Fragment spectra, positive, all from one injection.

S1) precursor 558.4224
Dominant [> 50 %]: 117.0910 [C6H13O2+]
Major [20–50 %]: 175.1328 [C9H19O3+] 115.0754 [C6H11O2+] 233.1745 [C12H25O4+]
Minor [5–20 %]: 101.0596 [C5H9O2+] 101.0961 [C6H13O+] 99.0805 [C6H11O+] 89.0599 [C4H9O2+] 447.3459 291.2178 [C15H31O5+]
Trace [≤ 5 %]: 90.9768 118.0943 87.0440 [C4H7O2+] 496.7032 245.0406
Which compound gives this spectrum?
[M+NH4]+ of C27H56O10; best candidate, uncertain: PPG (9), CC(O)COC(C)COC(C)COC(C)COC(C)COC(C)COC(C)COC(C)COC(C)CO. Likely class: Organooxygen compounds. Elutes at 514 s.
Possible structures for C27H56O10 [M+NH4]+ (probability): PPG (9), CC(O)COC(C)COC(C)COC(C)COC(C)COC(C)COC(C)COC(C)COC(C)CO (66%) | not listed (34%)

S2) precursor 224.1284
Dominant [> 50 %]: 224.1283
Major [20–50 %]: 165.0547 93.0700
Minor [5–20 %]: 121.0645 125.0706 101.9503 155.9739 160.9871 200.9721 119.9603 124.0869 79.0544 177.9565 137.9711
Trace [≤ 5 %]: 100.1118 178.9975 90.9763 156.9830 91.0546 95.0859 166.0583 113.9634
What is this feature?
The ion is C12H18NO3+. Elutes at 515 s.

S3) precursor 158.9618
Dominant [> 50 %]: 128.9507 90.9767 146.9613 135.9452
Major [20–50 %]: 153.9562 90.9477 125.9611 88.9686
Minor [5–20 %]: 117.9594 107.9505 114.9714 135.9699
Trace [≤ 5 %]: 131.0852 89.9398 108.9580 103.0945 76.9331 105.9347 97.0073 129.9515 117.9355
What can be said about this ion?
Likely inorganic or metal-containing ion. Elutes at 515 s.

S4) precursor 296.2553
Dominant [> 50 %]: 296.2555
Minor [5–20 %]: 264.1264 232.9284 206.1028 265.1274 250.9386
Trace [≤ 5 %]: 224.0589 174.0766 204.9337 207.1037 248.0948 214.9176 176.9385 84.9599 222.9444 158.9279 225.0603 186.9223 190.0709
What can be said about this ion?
The ion is C16H35NNaO2+. Another ion of the same compound would help confirm this. Elutes at 517 s.

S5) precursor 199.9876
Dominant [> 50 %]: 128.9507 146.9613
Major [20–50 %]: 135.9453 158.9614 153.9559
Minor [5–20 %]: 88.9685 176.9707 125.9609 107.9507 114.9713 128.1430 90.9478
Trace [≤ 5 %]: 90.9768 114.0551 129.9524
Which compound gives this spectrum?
Likely inorganic or metal-containing ion. Elutes at 517 s.

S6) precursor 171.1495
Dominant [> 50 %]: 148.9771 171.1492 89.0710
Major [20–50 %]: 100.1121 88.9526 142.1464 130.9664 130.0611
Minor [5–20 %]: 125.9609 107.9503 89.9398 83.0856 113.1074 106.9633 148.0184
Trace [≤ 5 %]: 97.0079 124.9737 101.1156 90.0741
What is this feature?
Ion C9H19N2O+, likely [M+H]+ of C9H18N2O; structure open. Elutes at 518 s.

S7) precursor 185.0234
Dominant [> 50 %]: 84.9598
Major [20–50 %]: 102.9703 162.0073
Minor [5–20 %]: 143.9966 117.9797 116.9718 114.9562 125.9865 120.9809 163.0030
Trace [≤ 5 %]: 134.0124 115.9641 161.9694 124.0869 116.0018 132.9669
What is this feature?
Likely calcium adduct ion: CaC5H9N2O3+. Elutes at 519 s.

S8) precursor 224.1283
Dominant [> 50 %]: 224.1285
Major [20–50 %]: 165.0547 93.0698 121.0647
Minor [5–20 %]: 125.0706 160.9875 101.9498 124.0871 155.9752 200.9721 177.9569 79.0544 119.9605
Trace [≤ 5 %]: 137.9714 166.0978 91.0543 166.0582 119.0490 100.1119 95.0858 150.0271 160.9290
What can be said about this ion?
The ion is C12H18NO3+. Elutes at 521 s.

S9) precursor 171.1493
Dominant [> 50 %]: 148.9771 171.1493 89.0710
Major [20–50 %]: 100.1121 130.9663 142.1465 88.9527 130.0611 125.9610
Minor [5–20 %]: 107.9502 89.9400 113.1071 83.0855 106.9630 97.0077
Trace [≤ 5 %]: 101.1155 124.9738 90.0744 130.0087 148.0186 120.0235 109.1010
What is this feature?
Ion C9H19N2O+, likely [M+H]+ of C9H18N2O; structure open. Some main peaks are unassigned, so the spectrum may be mixed. Elutes at 524 s.

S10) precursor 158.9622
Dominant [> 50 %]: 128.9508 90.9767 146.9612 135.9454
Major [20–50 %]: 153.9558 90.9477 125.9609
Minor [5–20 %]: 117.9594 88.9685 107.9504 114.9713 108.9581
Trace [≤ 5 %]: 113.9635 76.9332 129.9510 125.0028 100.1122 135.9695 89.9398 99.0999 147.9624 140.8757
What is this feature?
Likely inorganic or metal-containing ion. Elutes at 524 s.

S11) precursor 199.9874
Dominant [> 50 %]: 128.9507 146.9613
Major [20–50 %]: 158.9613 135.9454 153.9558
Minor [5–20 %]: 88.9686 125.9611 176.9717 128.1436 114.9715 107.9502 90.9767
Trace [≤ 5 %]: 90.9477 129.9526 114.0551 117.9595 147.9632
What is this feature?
Likely inorganic or metal-containing ion. Elutes at 525 s.

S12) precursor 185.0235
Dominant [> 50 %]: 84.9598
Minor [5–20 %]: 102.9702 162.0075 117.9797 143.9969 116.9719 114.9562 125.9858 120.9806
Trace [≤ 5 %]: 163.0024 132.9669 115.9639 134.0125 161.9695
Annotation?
Likely inorganic or metal-containing ion. Elutes at 528 s.

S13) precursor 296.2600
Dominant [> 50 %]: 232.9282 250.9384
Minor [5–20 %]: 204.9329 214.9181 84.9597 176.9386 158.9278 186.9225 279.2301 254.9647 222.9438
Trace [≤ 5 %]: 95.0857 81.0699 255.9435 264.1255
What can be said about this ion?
Likely inorganic or metal-containing ion. Elutes at 529 s.

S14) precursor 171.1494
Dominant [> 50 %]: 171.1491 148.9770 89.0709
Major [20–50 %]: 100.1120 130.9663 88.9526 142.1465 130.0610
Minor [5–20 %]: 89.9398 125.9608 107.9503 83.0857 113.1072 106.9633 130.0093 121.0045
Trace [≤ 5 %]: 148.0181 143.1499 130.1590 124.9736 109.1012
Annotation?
Ion C9H19N2O+, likely [M+H]+ of C9H18N2O; structure open. Elutes at 529 s.

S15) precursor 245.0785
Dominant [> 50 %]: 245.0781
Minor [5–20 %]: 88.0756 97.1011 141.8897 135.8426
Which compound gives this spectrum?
Best ion formula, uncertain: C12H14NaO4+. This scan alone may not settle the call. Elutes at 531 s.

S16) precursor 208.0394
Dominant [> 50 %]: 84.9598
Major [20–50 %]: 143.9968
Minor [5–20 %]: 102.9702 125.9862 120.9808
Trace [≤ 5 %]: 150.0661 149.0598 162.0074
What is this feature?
Likely calcium adduct ion: CaC7H10N3O2+. Elutes at 531 s.

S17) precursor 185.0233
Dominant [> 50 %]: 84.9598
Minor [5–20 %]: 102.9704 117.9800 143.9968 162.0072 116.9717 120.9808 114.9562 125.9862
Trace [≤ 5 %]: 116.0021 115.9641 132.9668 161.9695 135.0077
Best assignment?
Likely calcium adduct ion: CaC5H9N2O3+. Elutes at 533 s.

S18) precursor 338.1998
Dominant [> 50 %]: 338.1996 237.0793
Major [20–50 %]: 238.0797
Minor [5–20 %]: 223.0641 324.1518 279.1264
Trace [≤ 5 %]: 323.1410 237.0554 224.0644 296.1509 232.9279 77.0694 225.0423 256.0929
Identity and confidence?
Tentative formulas, best first: C15H32NO5S+, score 0.18. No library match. Elutes at 538 s.

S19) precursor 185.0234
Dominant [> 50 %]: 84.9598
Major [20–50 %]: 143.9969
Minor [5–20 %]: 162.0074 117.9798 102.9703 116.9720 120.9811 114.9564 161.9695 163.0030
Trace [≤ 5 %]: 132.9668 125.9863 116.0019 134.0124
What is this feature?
Likely inorganic or metal-containing ion. Elutes at 539 s.

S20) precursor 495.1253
Dominant [> 50 %]: 495.1264 [C24H24NaO10+ (precursor)]
Minor [5–20 %]: 347.1095 [C16H20NaO7+ (C8H4O3 lost)] 101.0596 [C5H9O2+]
Trace [≤ 5 %]: 89.0597 [C4H9O2+] 346.2625 325.0909 261.9132 325.9807
Best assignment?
Best ion formula, uncertain: C24H24NaO10+. Elutes at 539 s.

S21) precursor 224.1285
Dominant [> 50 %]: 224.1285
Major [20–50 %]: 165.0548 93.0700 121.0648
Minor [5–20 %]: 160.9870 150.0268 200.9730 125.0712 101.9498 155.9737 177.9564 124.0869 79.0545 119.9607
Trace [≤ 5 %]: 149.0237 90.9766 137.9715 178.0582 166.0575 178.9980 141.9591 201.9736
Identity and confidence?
The ion is C12H18NO3+. Elutes at 540 s.

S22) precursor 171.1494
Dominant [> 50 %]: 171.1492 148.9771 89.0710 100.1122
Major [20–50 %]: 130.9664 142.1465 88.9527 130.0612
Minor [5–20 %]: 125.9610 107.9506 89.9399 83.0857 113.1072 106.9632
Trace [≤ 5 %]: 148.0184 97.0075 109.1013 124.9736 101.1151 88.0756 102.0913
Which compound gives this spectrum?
Ion C9H19N2O+, likely [M+H]+ of C9H18N2O; structure open. Elutes at 541 s.

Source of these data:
MS platform: Q Exactive
Study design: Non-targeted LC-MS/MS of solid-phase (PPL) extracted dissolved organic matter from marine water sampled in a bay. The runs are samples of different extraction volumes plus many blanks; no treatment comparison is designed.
Run type: blank
Method: positive mode
Data set: Marine DOM Hawaii K-Bay Survey
Repository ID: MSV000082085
